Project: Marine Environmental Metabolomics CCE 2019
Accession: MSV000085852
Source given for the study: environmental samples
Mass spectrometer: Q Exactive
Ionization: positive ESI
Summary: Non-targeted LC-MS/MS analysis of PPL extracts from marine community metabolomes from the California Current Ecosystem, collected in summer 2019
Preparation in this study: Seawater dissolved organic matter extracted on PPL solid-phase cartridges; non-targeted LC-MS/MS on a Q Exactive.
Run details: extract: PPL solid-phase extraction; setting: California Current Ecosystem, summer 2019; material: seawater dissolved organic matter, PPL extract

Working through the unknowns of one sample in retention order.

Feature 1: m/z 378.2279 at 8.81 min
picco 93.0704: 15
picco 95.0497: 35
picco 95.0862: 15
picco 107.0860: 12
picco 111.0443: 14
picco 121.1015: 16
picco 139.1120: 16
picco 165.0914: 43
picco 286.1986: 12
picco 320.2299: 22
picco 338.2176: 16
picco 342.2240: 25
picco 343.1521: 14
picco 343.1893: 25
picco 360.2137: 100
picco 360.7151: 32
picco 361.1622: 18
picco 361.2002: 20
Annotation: Tentative composition C21H32NO5+.

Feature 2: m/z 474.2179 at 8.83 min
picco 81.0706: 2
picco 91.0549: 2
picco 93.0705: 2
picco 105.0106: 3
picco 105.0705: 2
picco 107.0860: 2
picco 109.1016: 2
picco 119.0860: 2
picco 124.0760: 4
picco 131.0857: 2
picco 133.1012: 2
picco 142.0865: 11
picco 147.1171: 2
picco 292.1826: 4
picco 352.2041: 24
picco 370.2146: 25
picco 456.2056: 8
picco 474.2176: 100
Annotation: Small ions: 147.1171 C11H15+, 142.0865 C7H12NO2+, 131.0857 C10H11+, 124.0760 C7H10NO+, 119.0860 C9H11+, 109.1016 C8H13+, 107.0860 C8H11+, 105.0705 C8H9+, 93.0705 C7H9+, 91.0549 C7H7+, 81.0706 C6H9+. Formula candidates: C22H38NO6P2+ (93% of fragment height).

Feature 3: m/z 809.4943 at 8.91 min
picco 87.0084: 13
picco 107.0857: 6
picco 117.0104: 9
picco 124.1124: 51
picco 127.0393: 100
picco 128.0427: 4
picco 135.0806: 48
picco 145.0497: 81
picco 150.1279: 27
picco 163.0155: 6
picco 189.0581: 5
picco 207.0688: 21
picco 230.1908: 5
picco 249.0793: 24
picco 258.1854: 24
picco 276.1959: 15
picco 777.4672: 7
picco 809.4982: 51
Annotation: Small ions: 150.1279 C10H16N+, 135.0806 C9H11O+, 127.0393 C6H7O3+, 124.1124 C8H14N+, 107.0857 C8H11+, 87.0084 C3H3O3+.

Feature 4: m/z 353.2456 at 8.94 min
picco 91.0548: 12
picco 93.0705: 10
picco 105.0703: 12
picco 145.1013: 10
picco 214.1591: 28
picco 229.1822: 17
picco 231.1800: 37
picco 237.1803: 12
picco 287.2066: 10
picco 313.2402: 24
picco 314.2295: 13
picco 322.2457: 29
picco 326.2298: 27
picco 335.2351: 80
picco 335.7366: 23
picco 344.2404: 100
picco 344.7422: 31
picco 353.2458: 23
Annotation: Neutral losses: H2O to 335.2351. Small ions: 105.0703 C8H9+, 93.0705 C7H9+, 91.0548 C7H7+.

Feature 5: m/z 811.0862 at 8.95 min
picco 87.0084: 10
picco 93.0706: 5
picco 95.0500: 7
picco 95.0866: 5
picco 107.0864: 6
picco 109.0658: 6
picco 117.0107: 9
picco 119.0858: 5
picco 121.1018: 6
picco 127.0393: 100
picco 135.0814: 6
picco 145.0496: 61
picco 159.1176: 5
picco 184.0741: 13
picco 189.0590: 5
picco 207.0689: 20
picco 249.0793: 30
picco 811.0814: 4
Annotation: Small ions: 135.0814 C9H11O+, 127.0393 C6H7O3+, 121.1018 C9H13+, 119.0858 C9H11+, 107.0864 C8H11+, 95.0500 C6H7O+, 87.0084 C3H3O3+.

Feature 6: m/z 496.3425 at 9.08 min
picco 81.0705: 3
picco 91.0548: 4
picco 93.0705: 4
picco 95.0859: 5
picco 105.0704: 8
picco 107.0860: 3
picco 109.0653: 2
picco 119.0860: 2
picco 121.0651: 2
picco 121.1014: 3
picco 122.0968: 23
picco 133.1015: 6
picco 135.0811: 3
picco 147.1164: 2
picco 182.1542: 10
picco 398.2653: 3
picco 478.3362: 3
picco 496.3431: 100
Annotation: Tentative composition C31H46NO4+. Another ion of the same compound would help confirm this. (p = 0.61).
Fragment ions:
496.3431 = C31H46NO4+ precursor
182.1542 = C11H20NO+
147.1164 = C11H15+
135.0811 = C9H11O+
122.0968 = C8H12N+
121.1014 = C9H13+
121.0651 = C8H9O+
119.0860 = C9H11+
109.0653 = C7H9O+
107.0860 = C8H11+
105.0704 = C8H9+
95.0859 = C7H11+
93.0705 = C7H9+
91.0548 = C7H7+
81.0705 = C6H9+

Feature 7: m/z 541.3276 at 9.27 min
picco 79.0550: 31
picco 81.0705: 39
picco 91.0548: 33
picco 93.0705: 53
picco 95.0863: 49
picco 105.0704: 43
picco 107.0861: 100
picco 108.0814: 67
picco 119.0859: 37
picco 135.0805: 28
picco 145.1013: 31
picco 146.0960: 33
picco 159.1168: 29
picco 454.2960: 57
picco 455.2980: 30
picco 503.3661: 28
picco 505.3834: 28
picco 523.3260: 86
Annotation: Small ions: 135.0805 C9H11O+, 119.0859 C9H11+, 108.0814 C7H10N+, 107.0861 C8H11+, 105.0704 C8H9+, 95.0863 C7H11+, 93.0705 C7H9+, 91.0548 C7H7+, 81.0705 C6H9+, 79.0550 C6H7+.

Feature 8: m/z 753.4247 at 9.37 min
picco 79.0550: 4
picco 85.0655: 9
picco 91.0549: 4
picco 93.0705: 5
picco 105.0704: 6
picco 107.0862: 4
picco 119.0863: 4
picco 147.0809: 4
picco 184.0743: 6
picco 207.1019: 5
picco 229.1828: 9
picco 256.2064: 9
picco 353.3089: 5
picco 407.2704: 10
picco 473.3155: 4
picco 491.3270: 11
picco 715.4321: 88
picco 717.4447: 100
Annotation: Small ions: 105.0704 C8H9+, 85.0655 C5H9O+.

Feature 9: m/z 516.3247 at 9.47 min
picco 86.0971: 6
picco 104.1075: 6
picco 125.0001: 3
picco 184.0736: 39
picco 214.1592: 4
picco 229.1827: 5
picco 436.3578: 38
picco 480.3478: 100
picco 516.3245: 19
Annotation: Small ions: 104.1075 C5H14NO+, 86.0971 C5H12N+.

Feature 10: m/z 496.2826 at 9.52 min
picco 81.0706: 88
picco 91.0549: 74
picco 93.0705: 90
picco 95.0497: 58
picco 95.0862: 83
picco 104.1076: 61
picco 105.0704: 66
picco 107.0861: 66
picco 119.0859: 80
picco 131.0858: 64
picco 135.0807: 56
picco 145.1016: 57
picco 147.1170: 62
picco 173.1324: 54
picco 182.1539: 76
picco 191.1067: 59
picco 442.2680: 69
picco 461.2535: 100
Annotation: Tentative composition C26H43NO6P+. Another ion of the same compound would help confirm this. (p = 0.76).
Fragment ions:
191.1067 = C12H15O2+
182.1539 = C11H20NO+
173.1324 = C13H17+
147.1170 = C11H15+
135.0807 = C9H11O+
131.0858 = C10H11+
119.0859 = C9H11+
107.0861 = C8H11+
105.0704 = C8H9+
104.1076 = C5H14NO+
95.0862 = C7H11+
95.0497 = C6H7O+
93.0705 = C7H9+
91.0549 = C7H7+
81.0706 = C6H9+

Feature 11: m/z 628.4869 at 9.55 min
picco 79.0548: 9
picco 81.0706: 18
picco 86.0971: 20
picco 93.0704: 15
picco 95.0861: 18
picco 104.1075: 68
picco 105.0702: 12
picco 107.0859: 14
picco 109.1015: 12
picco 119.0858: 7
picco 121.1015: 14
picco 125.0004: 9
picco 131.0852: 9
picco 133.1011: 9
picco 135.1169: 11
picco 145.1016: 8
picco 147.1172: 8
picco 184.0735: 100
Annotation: Small ions: 147.1172 C11H15+, 135.1169 C10H15+, 121.1015 C9H13+, 119.0858 C9H11+, 109.1015 C8H13+, 107.0859 C8H11+, 105.0702 C8H9+, 104.1075 C5H14NO+, 95.0861 C7H11+, 93.0704 C7H9+, 86.0971 C5H12N+, 81.0706 C6H9+, 79.0548 C6H7+.

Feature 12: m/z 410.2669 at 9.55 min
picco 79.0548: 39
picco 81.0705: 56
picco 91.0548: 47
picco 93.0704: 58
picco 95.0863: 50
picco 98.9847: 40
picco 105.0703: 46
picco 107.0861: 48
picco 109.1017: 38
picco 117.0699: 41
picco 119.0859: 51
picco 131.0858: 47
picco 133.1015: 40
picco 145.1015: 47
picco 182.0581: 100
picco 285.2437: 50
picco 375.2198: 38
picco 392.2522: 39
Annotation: C19H41NO6P+; most likely C19H40NO6P as [M+H]+. No structure assigned. A better scan would help confirm this. (p = 0.85).
Fragment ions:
285.2437 = C17H33O3+
182.0581 = C5H13NO4P+
131.0858 = C10H11+
119.0859 = C9H11+
117.0699 = C9H9+
109.1017 = C8H13+
107.0861 = C8H11+
105.0703 = C8H9+
98.9847 = H4O4P+
95.0863 = C7H11+
93.0704 = C7H9+
91.0548 = C7H7+
81.0705 = C6H9+
79.0548 = C6H7+

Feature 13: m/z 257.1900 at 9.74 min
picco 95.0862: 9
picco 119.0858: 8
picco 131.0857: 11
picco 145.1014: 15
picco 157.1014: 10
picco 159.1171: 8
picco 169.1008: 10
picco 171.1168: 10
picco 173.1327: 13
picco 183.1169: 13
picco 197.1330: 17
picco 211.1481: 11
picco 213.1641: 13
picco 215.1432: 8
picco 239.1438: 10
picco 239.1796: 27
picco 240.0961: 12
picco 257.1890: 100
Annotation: Neutral losses: H2O to 239.1796, C3H6 to 215.1432, C2H6O to 211.1481. Formula candidates: C18H25O+ (67% of fragment height). If C18H25O+: fragment formulas: 239.1796 C18H23+, 215.1432 C15H19O+, 213.1641 C16H21+, 211.1481 C16H19+, 197.1330 C15H17+, 183.1169 C14H15+, 173.1327 C13H17+, 171.1168 C13H15+, 169.1008 C13H13+, 159.1171 C12H15+, 157.1014 C12H13+, 131.0857 C10H11+, 119.0858 C9H11+, 95.0862 C7H11+.

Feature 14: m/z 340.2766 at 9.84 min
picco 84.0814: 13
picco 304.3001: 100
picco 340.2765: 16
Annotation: Neutral losses: HCl to 304.3001. Small ions: 84.0814 C5H10N+. Formula candidates: C21H39ClN+ (80% of fragment height).

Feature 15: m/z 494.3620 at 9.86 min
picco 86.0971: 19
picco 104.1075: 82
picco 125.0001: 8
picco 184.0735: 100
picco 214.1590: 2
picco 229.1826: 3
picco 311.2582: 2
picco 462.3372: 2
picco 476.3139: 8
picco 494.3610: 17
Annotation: Small ions: 104.1075 C5H14NO+, 86.0971 C5H12N+. Formula candidates: C25H53NO6P+ (88% of fragment height).
